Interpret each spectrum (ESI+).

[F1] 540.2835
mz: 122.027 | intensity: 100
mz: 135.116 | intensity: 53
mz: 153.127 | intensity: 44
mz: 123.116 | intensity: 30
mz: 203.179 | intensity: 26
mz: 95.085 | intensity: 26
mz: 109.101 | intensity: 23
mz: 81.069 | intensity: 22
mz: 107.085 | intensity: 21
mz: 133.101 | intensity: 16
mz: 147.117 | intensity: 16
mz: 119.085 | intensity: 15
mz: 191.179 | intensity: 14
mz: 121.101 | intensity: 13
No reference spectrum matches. Tentative formulas, best first: C24H46NO10S+ 0.77. Under C24H46NO10S+: fragments: 203.179 C15H23+, 191.179 C14H23+, 153.127 C10H17O+, 147.117 C11H15+, 135.116 C10H15+, 133.101 C10H13+, 123.116 C9H15+, 121.101 C9H13+, 119.085 C9H11+, 109.101 C8H13+, 107.085 C8H11+, 95.085 C7H11+, 81.069 C6H9+. RT 4.3 min.

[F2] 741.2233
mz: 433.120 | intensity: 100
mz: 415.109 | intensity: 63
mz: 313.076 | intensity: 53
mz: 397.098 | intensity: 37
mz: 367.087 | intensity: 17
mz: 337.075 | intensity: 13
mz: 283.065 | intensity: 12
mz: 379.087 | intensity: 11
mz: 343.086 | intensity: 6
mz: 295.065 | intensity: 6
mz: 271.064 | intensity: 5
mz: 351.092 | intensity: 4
Ion formula C33H41O19+; adduct and structure open. RT 4.3 min.

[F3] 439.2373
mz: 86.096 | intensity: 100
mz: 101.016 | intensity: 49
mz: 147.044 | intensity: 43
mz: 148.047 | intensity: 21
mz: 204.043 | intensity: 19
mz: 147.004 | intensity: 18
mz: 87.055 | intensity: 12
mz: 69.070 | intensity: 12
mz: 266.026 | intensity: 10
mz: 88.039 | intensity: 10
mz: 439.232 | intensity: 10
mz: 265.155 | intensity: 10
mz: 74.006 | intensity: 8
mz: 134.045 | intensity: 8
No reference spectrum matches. Formula: undetermined. Fragments with one fitting formula: 88.039 C3H6NO2+, 87.055 C3H7N2O+, 86.096 C5H12N+, 69.070 C5H9+. Commonly read as 86.096 (leucine or isoleucine immonium), though other structures fit. RT 4.3 min.

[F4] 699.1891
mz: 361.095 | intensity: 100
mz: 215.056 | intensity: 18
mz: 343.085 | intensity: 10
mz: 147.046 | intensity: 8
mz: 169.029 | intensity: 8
Ion formula C32H36NaO16+; adduct and structure open. Another ion of the same compound would help confirm this. RT 4.3 min.

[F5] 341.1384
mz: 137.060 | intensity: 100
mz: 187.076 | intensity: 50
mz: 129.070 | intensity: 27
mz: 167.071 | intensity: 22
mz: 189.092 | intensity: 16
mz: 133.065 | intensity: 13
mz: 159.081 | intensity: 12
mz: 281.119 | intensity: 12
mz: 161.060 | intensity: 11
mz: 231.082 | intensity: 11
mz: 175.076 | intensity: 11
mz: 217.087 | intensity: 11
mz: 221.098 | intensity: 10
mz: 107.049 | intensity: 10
Ion formula C20H21O5+; adduct and structure open. This scan alone may not settle the call. RT 4.8 min.

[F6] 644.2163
mz: 256.064 | intensity: 100 | annotation: C11H14NO4S+
mz: 210.058 | intensity: 66 | annotation: C10H12NO2S+
mz: 119.049 | intensity: 65 | annotation: C8H7O+
mz: 205.086 | intensity: 57 | annotation: C12H13O3+
mz: 177.055 | intensity: 48 | annotation: C10H9O3+
mz: 151.075 | intensity: 47 | annotation: C9H11O2+
mz: 209.081 | intensity: 47 | annotation: C11H13O4+
mz: 149.059 | intensity: 45 | annotation: C9H9O2+
mz: 167.070 | intensity: 42 | annotation: C9H11O3+
mz: 181.086 | intensity: 33 | annotation: C10H13O3+
mz: 161.059 | intensity: 26 | annotation: C10H9O2+
mz: 137.059 | intensity: 22 | annotation: C8H9O2+
mz: 191.070 | intensity: 20 | annotation: C11H11O3+
mz: 187.075 | intensity: 19 | annotation: C12H11O2+
Best ion formula, uncertain: C32H38NO11S+. (p = 0.50). RT 4.6 min.

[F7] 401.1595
mz: 147.044 | intensity: 100 | annotation: C9H7O2+
mz: 167.070 | intensity: 27 | annotation: C9H11O3+
mz: 315.086 | intensity: 15 | annotation: C17H15O6+ loss of C5H10O
mz: 107.049 | intensity: 11 | annotation: C7H7O+
mz: 190.982 | intensity: 10
mz: 159.080 | intensity: 10 | annotation: C11H11O+
mz: 279.101 | intensity: 9 | annotation: C18H15O3+ loss of C4H10O4
mz: 119.048 | intensity: 9 | annotation: C8H7O+
mz: 217.086 | intensity: 8 | annotation: C13H13O3+ loss of C9H12O4
mz: 244.993 | intensity: 7
mz: 205.088 | intensity: 6
mz: 181.085 | intensity: 6 | annotation: C10H13O3+
mz: 263.107 | intensity: 6
mz: 233.096 | intensity: 6 | annotation: C17H13O+ loss of C5H12O6
Best ion formula, uncertain: C22H25O7+. (p = 0.81). RT 4.3 min.
Chance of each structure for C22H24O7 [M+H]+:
  COC(C1CC=CC(=O)O1)C1CC1C(=O)C(C)OC(=O)C=Cc1ccc(O)cc1 (13%)
  COc1cc(C2CC(COC(=O)C=Cc3ccc(O)cc3)CO2)cc(OC)c1O (6%)
  none of these (81%)

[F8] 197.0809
mz: 123.044 | intensity: 100 | annotation: C7H7O2+ loss of C3H6O2
mz: 133.028 | intensity: 35 | annotation: C8H5O2+ loss of C2H8O2
mz: 95.049 | intensity: 29 | annotation: C6H7O+ loss of C4H6O3
mz: 139.039 | intensity: 29 | annotation: C7H7O3+ loss of C3H6O
mz: 135.044 | intensity: 27 | annotation: C8H7O2+ loss of C2H6O2
mz: 67.054 | intensity: 20 | annotation: C5H7+ loss of C5H6O4
mz: 151.038 | intensity: 19 | annotation: C8H7O3+ loss of C2H6O
mz: 105.070 | intensity: 17 | annotation: C8H9+ loss of C2H4O4
mz: 79.054 | intensity: 15 | annotation: C6H7+ loss of C4H6O4
mz: 138.067 | intensity: 14 | annotation: C8H10O2+•
mz: 107.049 | intensity: 14 | annotation: C7H7O+ loss of C3H6O3
mz: 52.940 | intensity: 12
mz: 72.937 | intensity: 9
mz: 109.028 | intensity: 8 | annotation: C6H5O2+ loss of C4H8O2
Likely formula C10H12O4 ([M+H]+, ion C10H13O4+). (p = 0.76). RT 4.3 min.
Chance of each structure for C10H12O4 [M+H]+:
  2',4',5'-Trihydroxybutyrophenone, CCCC(=O)c1cc(O)c(O)cc1O (8%)
  1-(2,4-dihydroxyphenyl)-2-ethoxyethanone, CCOCC(=O)c1ccc(O)cc1O (4%)
  none of these (88%)

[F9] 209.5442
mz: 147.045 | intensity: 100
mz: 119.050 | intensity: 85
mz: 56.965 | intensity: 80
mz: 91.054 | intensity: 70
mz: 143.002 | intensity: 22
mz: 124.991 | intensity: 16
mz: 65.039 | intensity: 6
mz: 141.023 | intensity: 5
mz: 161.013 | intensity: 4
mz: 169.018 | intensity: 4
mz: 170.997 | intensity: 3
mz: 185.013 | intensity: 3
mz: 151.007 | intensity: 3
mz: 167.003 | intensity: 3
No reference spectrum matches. Formula: undetermined. RT 4.3 min.

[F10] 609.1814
mz: 343.081 | intensity: 100 | annotation: C18H15O7+
mz: 427.102 | intensity: 58 | annotation: C22H19O9+ loss of C6H14O6
mz: 445.112 | intensity: 58 | annotation: C22H21O10+ loss of C6H12O5
mz: 463.123 | intensity: 36 | annotation: C22H23O11+ loss of C6H10O4
mz: 313.070 | intensity: 27 | annotation: C17H13O6+
mz: 367.080 | intensity: 27 | annotation: C20H15O7+
mz: 397.092 | intensity: 21 | annotation: C21H17O8+
mz: 409.092 | intensity: 17
mz: 373.091 | intensity: 13 | annotation: C19H17O8+
mz: 325.070 | intensity: 10 | annotation: C18H13O6+
mz: 381.097 | intensity: 8 | annotation: C21H17O7+
mz: 301.071 | intensity: 7 | annotation: C16H13O6+
mz: 353.101 | intensity: 5 | annotation: C20H17O6+
mz: 341.065 | intensity: 3
[M+H]+ of C28H32O15; a weak lead is COc1cc(-c2cc(=O)c3c(O)c(C4OC(CO)C(O)C(O)C4OC4OC(C)C(O)C(O)C4O)c(O)cc3o2)ccc1O or something close to it. (p = 0.52). RT 4.7 min.

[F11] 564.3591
mz: 89.059 | intensity: 100 | annotation: C4H9O2+
mz: 133.086 | intensity: 40 | annotation: C6H13O3+
mz: 87.044 | intensity: 17 | annotation: C4H7O2+
mz: 223.042 | intensity: 15
mz: 207.064 | intensity: 8 | annotation: C11H11O4+
mz: 325.109 | intensity: 7
mz: 359.097 | intensity: 7
mz: 296.239 | intensity: 6
mz: 523.881 | intensity: 5
mz: 293.081 | intensity: 5
mz: 137.058 | intensity: 5
mz: 227.100 | intensity: 5
[M+NH4]+ of C24H50O13; best candidate, uncertain: dodecaethylene glycol, OCCOCCOCCOCCOCCOCCOCCOCCOCCOCCOCCOCCO. Class: Organooxygen compounds. (p = 0.55). RT 4.7 min.
Chance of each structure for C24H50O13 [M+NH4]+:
  dodecaethylene glycol, OCCOCCOCCOCCOCCOCCOCCOCCOCCOCCOCCOCCO (55%)
  none of these (45%)

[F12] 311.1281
mz: 137.059 | intensity: 100 | annotation: C8H9O2+ loss of C11H10O2
mz: 58.065 | intensity: 56
mz: 219.080 | intensity: 55 | annotation: C16H11O+ loss of C3H8O3
mz: 251.107 | intensity: 44 | annotation: C17H15O2+ loss of C2H4O2
mz: 191.085 | intensity: 33 | annotation: C15H11+ loss of C4H8O4
mz: 187.075 | intensity: 18 | annotation: C12H11O2+ loss of C7H8O2
mz: 59.068 | intensity: 11
mz: 159.080 | intensity: 10 | annotation: C11H11O+ loss of C8H8O3
mz: 247.075 | intensity: 10 | annotation: C17H11O2+ loss of C2H8O2
mz: 155.049 | intensity: 9 | annotation: C11H7O+ loss of C8H12O3
mz: 133.064 | intensity: 8 | annotation: C9H9O+ loss of C10H10O3
mz: 236.084 | intensity: 8
mz: 109.064 | intensity: 7 | annotation: C7H9O+
mz: 279.102 | intensity: 7
Likely formula C19H18O4 ([M+H]+, ion C19H19O4+). (p = 0.76). RT 4.7 min.

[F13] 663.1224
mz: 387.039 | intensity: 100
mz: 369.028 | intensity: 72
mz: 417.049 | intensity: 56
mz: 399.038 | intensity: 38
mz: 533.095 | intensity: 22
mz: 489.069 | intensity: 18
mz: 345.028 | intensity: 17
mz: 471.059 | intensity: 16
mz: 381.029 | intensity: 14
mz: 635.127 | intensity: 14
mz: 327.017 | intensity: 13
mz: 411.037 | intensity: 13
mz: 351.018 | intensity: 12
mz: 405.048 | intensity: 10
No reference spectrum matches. Tentative formulas, best first: C20H32NaO23+ 0.16. Precursor loses CO to 635.127. RT 4.5 min.

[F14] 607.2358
mz: 445.182 | intensity: 100 | annotation: C22H30NaO8+ loss of C6H10O5
mz: 607.233 | intensity: 27 | annotation: precursor
mz: 189.052 | intensity: 19 | annotation: C9H10NaO3+
mz: 444.174 | intensity: 15 | annotation: C22H29NaO8+•
mz: 131.049 | intensity: 3
[M+Na]+ of C28H40O13; a weak lead is COc1cc(CC(CO)C(CO)Cc2cc(OC)c(OC3OC(CO)C(O)C(O)C3O)c(OC)c2)cc(OC)c1O or something close to it. (p = 0.51). RT 4.4 min.
Chance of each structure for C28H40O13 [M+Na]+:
  COc1cc(CC(CO)C(CO)Cc2cc(OC)c(OC3OC(CO)C(O)C(O)C3O)c(OC)c2)cc(OC)c1O (41%)
  COc1cc(CC(CO)C(COC2OC(CO)C(O)C(O)C2O)Cc2cc(OC)c(O)c(OC)c2)cc(OC)c1O (18%)
  COCC(Cc1cc(OC)c(O)c(OC)c1)C(COC1OC(CO)C(O)C(O)C1O)Cc1cc(O)c(O)c(OC)c1 (3%)
  none of these (38%)

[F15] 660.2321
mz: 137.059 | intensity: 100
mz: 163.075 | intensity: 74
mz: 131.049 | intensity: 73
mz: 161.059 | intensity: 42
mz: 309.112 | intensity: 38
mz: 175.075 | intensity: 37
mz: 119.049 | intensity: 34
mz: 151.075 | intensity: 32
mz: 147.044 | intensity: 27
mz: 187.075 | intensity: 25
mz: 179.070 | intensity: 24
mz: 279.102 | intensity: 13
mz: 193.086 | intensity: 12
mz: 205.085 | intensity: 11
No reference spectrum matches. Tentative formulas, best first: C25H42NO19+ 0.40. RT 4.6 min.

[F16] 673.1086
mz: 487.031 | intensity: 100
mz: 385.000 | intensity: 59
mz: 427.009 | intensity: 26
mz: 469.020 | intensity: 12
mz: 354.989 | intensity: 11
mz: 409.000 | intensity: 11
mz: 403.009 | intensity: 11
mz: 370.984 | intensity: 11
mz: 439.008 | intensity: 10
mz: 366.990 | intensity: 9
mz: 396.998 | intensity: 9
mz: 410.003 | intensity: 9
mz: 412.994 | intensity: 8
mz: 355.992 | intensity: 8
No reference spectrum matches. Tentative formulas, best first: C17H30N4O22P+ 0.21. RT 4.4 min.

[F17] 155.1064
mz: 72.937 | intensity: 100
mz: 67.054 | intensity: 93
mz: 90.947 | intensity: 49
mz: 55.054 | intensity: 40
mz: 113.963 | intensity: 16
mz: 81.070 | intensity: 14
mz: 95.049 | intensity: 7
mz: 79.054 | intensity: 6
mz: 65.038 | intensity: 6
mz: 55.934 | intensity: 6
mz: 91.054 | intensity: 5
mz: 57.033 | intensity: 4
Likely formula C9H14O2 ([M+H]+, ion C9H15O2+). Some main peaks are unassigned, so the spectrum may be mixed. RT 4.5 min.

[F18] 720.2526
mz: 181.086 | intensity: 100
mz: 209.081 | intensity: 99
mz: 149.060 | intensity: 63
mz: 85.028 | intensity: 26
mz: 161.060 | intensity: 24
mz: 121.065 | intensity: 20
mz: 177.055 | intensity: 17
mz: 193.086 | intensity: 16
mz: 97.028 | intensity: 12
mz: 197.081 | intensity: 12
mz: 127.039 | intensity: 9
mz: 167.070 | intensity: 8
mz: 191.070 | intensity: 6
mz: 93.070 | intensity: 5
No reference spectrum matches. Formula: undetermined. Fragments with one fitting formula: 167.070 C9H11O3+, 127.039 C6H7O3+, 121.065 C8H9O+, 97.028 C5H5O2+, 93.070 C7H9+, 85.028 C4H5O2+. RT 4.6 min.

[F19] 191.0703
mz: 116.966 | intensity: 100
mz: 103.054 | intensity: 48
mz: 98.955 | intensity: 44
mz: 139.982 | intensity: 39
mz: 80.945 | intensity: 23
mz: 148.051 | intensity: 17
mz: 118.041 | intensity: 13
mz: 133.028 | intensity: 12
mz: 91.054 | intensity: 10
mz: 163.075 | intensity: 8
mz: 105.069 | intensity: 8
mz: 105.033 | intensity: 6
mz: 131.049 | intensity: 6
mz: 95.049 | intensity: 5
Best ion formula, uncertain: C11H11O3+. Some main peaks are unassigned, so the spectrum may be mixed. RT 4.4 min.

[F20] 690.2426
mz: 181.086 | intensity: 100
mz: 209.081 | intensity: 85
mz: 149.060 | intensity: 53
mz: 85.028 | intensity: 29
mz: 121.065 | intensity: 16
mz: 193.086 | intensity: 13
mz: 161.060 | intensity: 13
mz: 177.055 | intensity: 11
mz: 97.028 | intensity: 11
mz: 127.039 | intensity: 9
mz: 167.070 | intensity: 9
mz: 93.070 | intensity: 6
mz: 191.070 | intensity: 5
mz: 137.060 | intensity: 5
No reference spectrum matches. Tentative formulas, best first: C26H44NO20+ 0.16. Fragments with one fitting formula: 167.070 C9H11O3+, 127.039 C6H7O3+, 121.065 C8H9O+, 97.028 C5H5O2+, 93.070 C7H9+, 85.028 C4H5O2+. RT 4.7 min.

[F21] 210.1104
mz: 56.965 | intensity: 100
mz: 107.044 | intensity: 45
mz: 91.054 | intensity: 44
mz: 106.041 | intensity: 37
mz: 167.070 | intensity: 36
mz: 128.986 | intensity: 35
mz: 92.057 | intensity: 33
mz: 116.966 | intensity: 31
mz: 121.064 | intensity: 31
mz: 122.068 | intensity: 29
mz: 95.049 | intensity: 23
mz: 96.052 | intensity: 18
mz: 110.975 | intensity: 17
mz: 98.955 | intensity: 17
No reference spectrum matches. Formula: undetermined. Fragments with one fitting formula: 121.064 C8H9O+, 95.049 C6H7O+, 91.054 C7H7+. Commonly read as 91.054 (benzyl or tropylium), though other structures fit. RT 4.3 min.

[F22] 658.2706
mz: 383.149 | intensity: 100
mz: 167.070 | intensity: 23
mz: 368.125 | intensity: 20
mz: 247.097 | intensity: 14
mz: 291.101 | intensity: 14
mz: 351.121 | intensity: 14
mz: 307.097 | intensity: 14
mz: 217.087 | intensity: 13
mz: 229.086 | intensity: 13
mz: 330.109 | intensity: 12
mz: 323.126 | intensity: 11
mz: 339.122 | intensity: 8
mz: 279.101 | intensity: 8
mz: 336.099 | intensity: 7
Likely formula C30H40O15 ([M+NH4]+, ion C30H44NO15+). RT 4.6 min.

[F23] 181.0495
mz: 65.038 | intensity: 100 | annotation: C5H5+ loss of C4H4O4
mz: 82.041 | intensity: 43
mz: 85.028 | intensity: 41 | annotation: C4H5O2+ loss of C5H4O2
mz: 67.054 | intensity: 33 | annotation: C5H7+ loss of C4H2O4
mz: 108.020 | intensity: 22 | annotation: C6H4O2+•
mz: 110.036 | intensity: 21 | annotation: C6H6O2+•
mz: 95.049 | intensity: 21 | annotation: C6H7O+ loss of C3H2O3
mz: 111.044 | intensity: 13 | annotation: C6H7O2+ loss of C3H2O2
mz: 123.007 | intensity: 12
mz: 97.065 | intensity: 12 | annotation: C6H9O+ loss of C3O3
mz: 138.031 | intensity: 11 | annotation: C7H6O3+•
mz: 54.046 | intensity: 7
mz: 125.059 | intensity: 7 | annotation: C7H9O2+ loss of C2O2
mz: 53.038 | intensity: 6 | annotation: C4H5+ loss of C5H4O4
[M+H-H2O]+ of C9H10O5; a weak lead is Syringic acid, COc1cc(C(=O)O)cc(OC)c1O or something close to it. (p = 0.57). RT 4.5 min.
Chance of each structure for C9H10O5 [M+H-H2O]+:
  Syringic acid, COc1cc(C(=O)O)cc(OC)c1O (43%)
  3-Hydroxy-4,5-dimethoxybenzoic acid, COc1cc(C(=O)O)cc(O)c1OC (5%)
  none of these (52%)

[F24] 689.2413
mz: 205.047 | intensity: 100 | annotation: C9H10NaO4+
mz: 415.138 | intensity: 25 | annotation: C22H23O8+
mz: 429.152 | intensity: 23
mz: 689.244 | intensity: 14 | annotation: precursor
mz: 279.084 | intensity: 12
mz: 492.160 | intensity: 5
mz: 266.077 | intensity: 5
mz: 249.073 | intensity: 4 | annotation: C11H14NaO5+
mz: 493.167 | intensity: 3
Likely formula C32H42O15 ([M+Na]+, ion C32H42NaO15+). (p = 0.80). RT 4.4 min.
Chance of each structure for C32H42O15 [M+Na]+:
  COc1cc(C(O)C(CO)Oc2c(OC)cc(C(O)C(CO)Oc3c(OC)cc(C(O)C(O)CO)cc3OC)cc2OC)ccc1O (in silico) (13%)
  none of these (87%)

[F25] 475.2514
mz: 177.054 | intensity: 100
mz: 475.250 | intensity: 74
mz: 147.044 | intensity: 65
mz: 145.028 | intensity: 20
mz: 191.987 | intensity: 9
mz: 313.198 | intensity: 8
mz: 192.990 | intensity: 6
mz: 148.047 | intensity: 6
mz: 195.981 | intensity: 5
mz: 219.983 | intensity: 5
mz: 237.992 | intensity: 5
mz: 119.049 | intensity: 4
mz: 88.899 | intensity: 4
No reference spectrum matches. Tentative formulas, best first: C21H40NaO10+ 0.43. RT 4.3 min.

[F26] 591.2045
mz: 232.071 | intensity: 100 | annotation: C11H13NaO4+•
mz: 185.042 | intensity: 27 | annotation: C6H10NaO5+
mz: 591.206 | intensity: 27 | annotation: precursor
mz: 201.037 | intensity: 24 | annotation: C6H10NaO6+
mz: 203.052 | intensity: 22 | annotation: C6H12NaO6+
mz: 381.120 | intensity: 16
mz: 233.078 | intensity: 15 | annotation: C11H14NaO4+
mz: 407.132 | intensity: 10 | annotation: C20H23O9+ loss of C7H13NaO4
mz: 95.010 | intensity: 9 | annotation: C3H4NaO2+
mz: 365.121 | intensity: 7
mz: 113.020 | intensity: 5 | annotation: C3H6NaO3+
mz: 157.047 | intensity: 4 | annotation: C5H10NaO4+
mz: 217.047 | intensity: 4 | annotation: C10H10NaO4+
Likely formula C27H36O13 ([M+Na]+, ion C27H36NaO13+). (p = 0.95). RT 4.6 min.
Chance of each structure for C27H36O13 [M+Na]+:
  Guaiacylglycerol beta-sinapyl ether 7-O-glucoside, COc1cc(C(OC2OC(CO)C(O)C(O)C2O)C(CO)Oc2c(OC)cc(C=CCO)cc2OC)ccc1O (11%)
  COc1cc(C(O)C(COC2OC(CO)C(O)C(O)C2O)Oc2c(OC)cc(C=CCO)cc2OC)ccc1O (7%)
  Citrusin B, COc1cc(C(O)C(CO)Oc2c(OC)cc(C=CCO)cc2OC)ccc1OC1OC(CO)C(O)C(O)C1O (6%)
  none of these (76%)

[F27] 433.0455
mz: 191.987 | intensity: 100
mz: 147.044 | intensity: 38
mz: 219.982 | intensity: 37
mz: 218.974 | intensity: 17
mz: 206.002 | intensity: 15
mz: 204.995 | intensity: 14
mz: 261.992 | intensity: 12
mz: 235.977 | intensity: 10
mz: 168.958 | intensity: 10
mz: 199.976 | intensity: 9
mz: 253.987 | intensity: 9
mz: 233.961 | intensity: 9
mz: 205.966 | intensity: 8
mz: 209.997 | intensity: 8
Likely metal adduct ion. (p = 0.61). RT 4.3 min.

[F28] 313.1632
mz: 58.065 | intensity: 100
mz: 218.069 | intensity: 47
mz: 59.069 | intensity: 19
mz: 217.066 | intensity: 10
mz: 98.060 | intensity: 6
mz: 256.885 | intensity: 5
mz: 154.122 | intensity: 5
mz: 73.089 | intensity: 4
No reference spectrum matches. Formula: undetermined. Fragments with one fitting formula: 98.060 C5H8NO+, 58.065 C3H8N+. RT 4.7 min.

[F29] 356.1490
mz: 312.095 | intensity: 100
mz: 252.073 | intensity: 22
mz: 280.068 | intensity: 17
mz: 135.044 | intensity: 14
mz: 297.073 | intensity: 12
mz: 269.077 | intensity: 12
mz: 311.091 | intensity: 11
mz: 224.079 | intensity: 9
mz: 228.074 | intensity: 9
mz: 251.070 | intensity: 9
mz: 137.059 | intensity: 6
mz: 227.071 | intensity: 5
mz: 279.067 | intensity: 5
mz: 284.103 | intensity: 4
Best ion formula, uncertain: C20H22NO5+. Some main peaks are unassigned, so the spectrum may be mixed. RT 4.5 min.

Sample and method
Sample origin: Piper nigrum
Run details: method: Orbitrap ID-X, LC-MS/MS
Title: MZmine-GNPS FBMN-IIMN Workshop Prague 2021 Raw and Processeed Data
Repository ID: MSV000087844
